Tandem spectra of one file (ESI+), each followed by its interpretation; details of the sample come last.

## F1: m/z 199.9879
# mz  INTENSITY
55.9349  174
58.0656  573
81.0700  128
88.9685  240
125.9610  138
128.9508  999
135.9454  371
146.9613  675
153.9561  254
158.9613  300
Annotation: Likely inorganic or metal-containing ion. Estimated probability 0.80. Observed at 99 s.

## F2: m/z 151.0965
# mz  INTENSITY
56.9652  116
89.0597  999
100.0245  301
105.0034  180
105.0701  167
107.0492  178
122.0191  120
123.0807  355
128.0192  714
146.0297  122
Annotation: [M+H]+ of C6H14O4, probably Triethylene glycol, OCCOCCOCCO. Much of the strong signal is not assigned to this ion. Observed at 99 s.

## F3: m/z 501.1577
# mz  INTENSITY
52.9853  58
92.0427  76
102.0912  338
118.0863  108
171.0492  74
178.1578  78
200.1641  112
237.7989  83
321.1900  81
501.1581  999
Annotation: The ion is C20H30NaO13+. This scan alone may not settle the call. Observed at 101 s.

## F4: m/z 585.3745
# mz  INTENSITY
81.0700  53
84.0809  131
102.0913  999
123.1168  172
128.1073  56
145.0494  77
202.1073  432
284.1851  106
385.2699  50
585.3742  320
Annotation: Best ion formula, uncertain: C30H53N2O9+. Estimated probability 0.69. Observed at 102 s.
Fragment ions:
- 81.0700 C6H9+
- 84.0809 C5H10N+
- 102.0913 C5H12NO+
- 123.1168 C9H15+
- 128.1073 C7H14NO+
- 145.0494 C6H9O4+
- 202.1073 C9H16NO4+
- 284.1851 C15H26NO4+
- 385.2699 C20H37N2O5+
- 585.3742 C30H53N2O9+ precursor
Possible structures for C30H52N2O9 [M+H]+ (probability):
- 0.10 CC1(C)CC(OC(=O)CCC(=O)OC2CC(C)(C)N(CCOC(=O)CCC(=O)O)C(C)(C)C2)CC(C)(C)N1CCO (in silico)
- 0.90 something else

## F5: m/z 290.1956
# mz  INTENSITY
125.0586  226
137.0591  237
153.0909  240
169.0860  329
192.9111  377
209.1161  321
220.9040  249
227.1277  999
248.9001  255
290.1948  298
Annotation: Best ion formula, uncertain: C14H28NO5+. This scan alone may not settle the call. Estimated probability 0.86. Observed at 102 s.
Fragment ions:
- 137.0591 C8H9O2+
- 153.0909 C9H13O2+
- 227.1277 C12H19O4+ (loss of C2H9NO)
- 290.1948 C14H28NO5+ precursor

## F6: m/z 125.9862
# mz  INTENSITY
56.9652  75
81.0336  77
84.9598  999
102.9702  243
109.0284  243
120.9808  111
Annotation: Likely calcium adduct ion: CaC3H4NO2+. Estimated probability 0.65. Observed at 103 s.

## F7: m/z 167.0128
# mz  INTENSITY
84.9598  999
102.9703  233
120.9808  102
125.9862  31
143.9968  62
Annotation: Likely inorganic or metal-containing ion. Estimated probability 0.80. Observed at 104 s.

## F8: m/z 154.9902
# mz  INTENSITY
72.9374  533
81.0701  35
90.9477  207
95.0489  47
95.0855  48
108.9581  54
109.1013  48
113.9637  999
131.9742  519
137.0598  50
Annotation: Likely inorganic or metal-containing ion. Estimated probability 0.80. Observed at 104 s.

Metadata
Source given for the study: environmental samples
Acquired on: Q Exactive
Preparation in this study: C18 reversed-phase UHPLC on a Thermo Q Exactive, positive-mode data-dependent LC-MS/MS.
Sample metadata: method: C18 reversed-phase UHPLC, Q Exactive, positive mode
Project: EMP 500 Metabolomics
Keywords: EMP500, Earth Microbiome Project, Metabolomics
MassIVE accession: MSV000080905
